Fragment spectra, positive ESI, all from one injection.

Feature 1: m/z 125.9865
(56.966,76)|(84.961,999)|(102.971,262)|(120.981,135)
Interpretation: Reads as calcium adduct ion (CaC3H4NO2+). (p = 0.65). RT 236 s.

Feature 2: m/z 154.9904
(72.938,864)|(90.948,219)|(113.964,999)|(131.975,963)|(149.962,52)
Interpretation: Likely inorganic or metal-containing ion. (p = 0.80). RT 236 s.

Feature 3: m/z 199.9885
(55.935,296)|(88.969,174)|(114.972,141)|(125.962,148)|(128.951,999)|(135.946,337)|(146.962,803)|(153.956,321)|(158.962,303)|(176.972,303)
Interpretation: Likely inorganic or metal-containing ion. (p = 0.80). RT 236 s.

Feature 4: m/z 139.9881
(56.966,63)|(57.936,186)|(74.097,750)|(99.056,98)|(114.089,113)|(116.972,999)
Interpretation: Likely inorganic or metal-containing ion. This scan alone may not settle the call. (p = 0.78). RT 236 s.

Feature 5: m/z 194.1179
(58.066,166) = C3H8N+ (loss of C8H8O2)|(107.050,43) = C7H7O+ (loss of C4H9NO)|(135.044,646) = C8H7O2+ (loss of C3H9N)|(135.117,26) = C10H15+ (loss of CHNO2)|(194.118,999) = C11H16NO2+ (precursor)
Interpretation: Likely formula C11H16NO2 ([M]+, ion C11H16NO2+). (p = 0.88). RT 237 s.
Chance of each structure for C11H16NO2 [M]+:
(4-carboxyphenyl)methyl-trimethylazanium, C[N+](C)(C)Cc1ccc(C(=O)O)cc1, p=57%
(3-carboxyphenyl)methyl-trimethylazanium, C[N+](C)(C)Cc1cccc(C(=O)O)c1, p=6%
not listed, p=37%

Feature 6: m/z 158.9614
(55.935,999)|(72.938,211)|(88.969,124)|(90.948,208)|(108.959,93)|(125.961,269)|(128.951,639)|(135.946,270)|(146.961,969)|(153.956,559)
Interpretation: Likely inorganic or metal-containing ion. (p = 0.80). RT 237 s.

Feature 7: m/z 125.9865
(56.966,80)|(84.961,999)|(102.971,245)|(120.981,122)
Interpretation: Reads as calcium adduct ion (CaC3H4NO2+). (p = 0.65). RT 239 s.

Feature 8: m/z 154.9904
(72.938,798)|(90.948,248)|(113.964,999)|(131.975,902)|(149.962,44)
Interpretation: Likely inorganic or metal-containing ion. (p = 0.80). RT 239 s.

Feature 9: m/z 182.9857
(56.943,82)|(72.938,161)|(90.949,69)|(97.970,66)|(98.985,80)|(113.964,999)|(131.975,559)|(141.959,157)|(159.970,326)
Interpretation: Likely inorganic or metal-containing ion. (p = 0.80). RT 239 s.

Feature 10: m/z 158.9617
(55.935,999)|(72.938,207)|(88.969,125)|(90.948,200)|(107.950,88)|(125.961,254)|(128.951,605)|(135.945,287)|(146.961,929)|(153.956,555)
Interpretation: Likely inorganic or metal-containing ion. (p = 0.80). RT 239 s.

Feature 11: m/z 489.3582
(95.086,105) = C7H11+|(107.086,100) = C8H11+|(109.101,128) = C8H13+|(121.101,152) = C9H13+|(135.117,103) = C10H15+|(215.143,103)|(453.331,104)|(455.351,117)|(471.347,306)|(489.357,999) = C30H49O5+ (precursor)
Interpretation: Composition C30H49O5+; not identified further. (p = 0.99). RT 239 s.
Chance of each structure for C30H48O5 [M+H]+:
Orthosphenic acid, CC1C23CCC4C(C)(CCC5(C)C6CC(C)(C(=O)O)CCC6(C)CCC45C)C2CC(O)C1(O)OC3, p=24%
CC12C=C3CC(=O)C4C(C)(C)C(O)C(O)CC4(C)C3CCC1C1(C)CCC(O)C(C)(CO)C1CC2, p=4%
not listed, p=72%

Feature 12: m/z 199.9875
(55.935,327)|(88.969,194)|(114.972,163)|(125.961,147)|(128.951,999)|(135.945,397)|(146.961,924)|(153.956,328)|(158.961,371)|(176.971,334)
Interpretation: Likely inorganic or metal-containing ion. (p = 0.80). RT 240 s.

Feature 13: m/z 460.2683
(107.086,94) = C8H11+|(119.086,999) = C9H11+|(135.081,233) = C9H11O+|(415.211,240) = C24H31O6+ (loss of C2H7N)|(460.270,83) = C26H38NO6+ (precursor)
Interpretation: Best ion formula, uncertain: C26H38NO6+. This scan alone may not settle the call. (p = 0.69). RT 240 s.

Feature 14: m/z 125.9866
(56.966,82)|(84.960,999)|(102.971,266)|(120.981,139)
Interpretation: Reads as calcium adduct ion (CaC3H4NO2+). (p = 0.65). RT 241 s.

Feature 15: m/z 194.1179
(58.066,161) = C3H8N+ (loss of C8H8O2)|(107.050,30) = C7H7O+ (loss of C4H9NO)|(135.044,643) = C8H7O2+ (loss of C3H9N)|(135.117,35) = C10H15+ (loss of CHNO2)|(194.118,999) = C11H16NO2+ (precursor)
Interpretation: Likely formula C11H16NO2 ([M]+, ion C11H16NO2+). (p = 0.88). RT 241 s.
Chance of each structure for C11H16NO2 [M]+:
(4-carboxyphenyl)methyl-trimethylazanium, C[N+](C)(C)Cc1ccc(C(=O)O)cc1, p=57%
(3-carboxyphenyl)methyl-trimethylazanium, C[N+](C)(C)Cc1cccc(C(=O)O)c1, p=6%
not listed, p=37%

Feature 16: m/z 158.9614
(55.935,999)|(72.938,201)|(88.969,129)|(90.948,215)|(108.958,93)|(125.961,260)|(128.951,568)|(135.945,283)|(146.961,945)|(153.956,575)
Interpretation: Likely inorganic or metal-containing ion. (p = 0.80). RT 242 s.

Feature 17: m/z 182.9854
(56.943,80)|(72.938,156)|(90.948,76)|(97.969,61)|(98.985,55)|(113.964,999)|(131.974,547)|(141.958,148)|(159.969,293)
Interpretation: Likely inorganic or metal-containing ion. (p = 0.80). RT 242 s.

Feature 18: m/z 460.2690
(69.034,55) = C4H5O+|(107.086,102) = C8H11+|(119.086,999) = C9H11+|(135.081,238) = C9H11O+|(281.138,47)|(415.212,226) = C24H31O6+ (loss of C2H7N)|(460.268,66) = C26H38NO6+ (precursor)
Interpretation: Best ion formula, uncertain: C26H38NO6+. This scan alone may not settle the call. (p = 0.77). RT 242 s.

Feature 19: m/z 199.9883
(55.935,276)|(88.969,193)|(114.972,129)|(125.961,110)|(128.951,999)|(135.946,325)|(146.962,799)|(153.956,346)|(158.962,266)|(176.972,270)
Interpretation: Likely inorganic or metal-containing ion. (p = 0.80). RT 243 s.

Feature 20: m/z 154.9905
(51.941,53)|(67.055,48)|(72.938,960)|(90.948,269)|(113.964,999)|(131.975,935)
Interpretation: Likely inorganic or metal-containing ion. (p = 0.80). RT 243 s.

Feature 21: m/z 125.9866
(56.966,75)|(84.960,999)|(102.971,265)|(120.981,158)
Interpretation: Reads as calcium adduct ion (CaC3H4NO2+). (p = 0.65). RT 244 s.

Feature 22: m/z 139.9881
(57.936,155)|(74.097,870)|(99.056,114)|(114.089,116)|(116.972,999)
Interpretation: Likely inorganic or metal-containing ion. This scan alone may not settle the call. (p = 0.78). RT 244 s.

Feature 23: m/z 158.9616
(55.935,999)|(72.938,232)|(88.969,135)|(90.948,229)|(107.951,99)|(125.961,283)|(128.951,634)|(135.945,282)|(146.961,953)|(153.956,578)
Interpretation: Likely inorganic or metal-containing ion. (p = 0.80). RT 244 s.

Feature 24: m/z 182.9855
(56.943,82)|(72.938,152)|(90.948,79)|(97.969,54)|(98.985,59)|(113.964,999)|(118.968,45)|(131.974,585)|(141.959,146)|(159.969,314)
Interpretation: Likely inorganic or metal-containing ion. (p = 0.80). RT 244 s.

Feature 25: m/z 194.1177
(58.066,151) = C3H8N+ (loss of C8H8O2)|(107.050,43) = C7H7O+ (loss of C4H9NO)|(135.044,647) = C8H7O2+ (loss of C3H9N)|(135.117,31) = C10H15+ (loss of CHNO2)|(194.118,999) = C11H16NO2+ (precursor)
Interpretation: Likely formula C11H16NO2 ([M]+, ion C11H16NO2+). (p = 0.88). RT 245 s.
Chance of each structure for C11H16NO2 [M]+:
(4-carboxyphenyl)methyl-trimethylazanium, C[N+](C)(C)Cc1ccc(C(=O)O)cc1, p=57%
(3-carboxyphenyl)methyl-trimethylazanium, C[N+](C)(C)Cc1cccc(C(=O)O)c1, p=6%
not listed, p=37%

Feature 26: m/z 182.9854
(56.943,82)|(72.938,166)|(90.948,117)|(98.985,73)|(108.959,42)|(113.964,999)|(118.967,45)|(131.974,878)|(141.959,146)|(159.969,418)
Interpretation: Likely inorganic or metal-containing ion. (p = 0.80). RT 247 s.

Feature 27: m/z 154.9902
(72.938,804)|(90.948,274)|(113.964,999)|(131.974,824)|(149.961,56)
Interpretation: Likely inorganic or metal-containing ion. (p = 0.80). RT 247 s.

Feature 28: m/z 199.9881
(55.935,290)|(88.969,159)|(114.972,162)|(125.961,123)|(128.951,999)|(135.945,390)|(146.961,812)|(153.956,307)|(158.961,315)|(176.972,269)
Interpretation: Likely inorganic or metal-containing ion. (p = 0.80). RT 249 s.

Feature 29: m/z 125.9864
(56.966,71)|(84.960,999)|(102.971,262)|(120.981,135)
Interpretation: Reads as calcium adduct ion (CaC3H4NO2+). (p = 0.65). RT 249 s.

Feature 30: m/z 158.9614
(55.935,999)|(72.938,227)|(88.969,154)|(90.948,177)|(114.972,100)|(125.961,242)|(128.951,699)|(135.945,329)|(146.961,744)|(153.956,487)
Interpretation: Likely inorganic or metal-containing ion. (p = 0.80). RT 249 s.

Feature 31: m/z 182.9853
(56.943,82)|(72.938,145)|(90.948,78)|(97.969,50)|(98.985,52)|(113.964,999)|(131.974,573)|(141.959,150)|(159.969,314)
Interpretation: Likely inorganic or metal-containing ion. (p = 0.80). RT 250 s.

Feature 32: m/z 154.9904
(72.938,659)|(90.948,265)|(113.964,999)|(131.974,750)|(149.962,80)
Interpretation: Likely inorganic or metal-containing ion. (p = 0.80). RT 250 s.

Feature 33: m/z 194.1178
(58.066,180) = C3H8N+ (loss of C8H8O2)|(107.049,40) = C7H7O+ (loss of C4H9NO)|(135.044,641) = C8H7O2+ (loss of C3H9N)|(135.117,40) = C10H15+ (loss of CHNO2)|(194.118,999) = C11H16NO2+ (precursor)
Interpretation: Likely formula C11H16NO2 ([M]+, ion C11H16NO2+). (p = 0.88). RT 251 s.
Chance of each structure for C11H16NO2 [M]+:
(4-carboxyphenyl)methyl-trimethylazanium, C[N+](C)(C)Cc1ccc(C(=O)O)cc1, p=57%
(3-carboxyphenyl)methyl-trimethylazanium, C[N+](C)(C)Cc1cccc(C(=O)O)c1, p=6%
not listed, p=37%

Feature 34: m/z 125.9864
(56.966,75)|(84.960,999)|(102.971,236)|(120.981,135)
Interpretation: Reads as calcium adduct ion (CaC3H4NO2+). (p = 0.65). RT 251 s.

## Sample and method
Species: Bagassa guianensis
Acquired on: Q Exactive
Study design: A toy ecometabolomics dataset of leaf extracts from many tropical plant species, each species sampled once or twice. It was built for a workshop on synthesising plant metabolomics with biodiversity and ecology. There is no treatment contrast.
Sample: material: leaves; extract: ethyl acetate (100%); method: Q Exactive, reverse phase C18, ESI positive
Dataset: sdiv ecometabolomics toydataset
Repository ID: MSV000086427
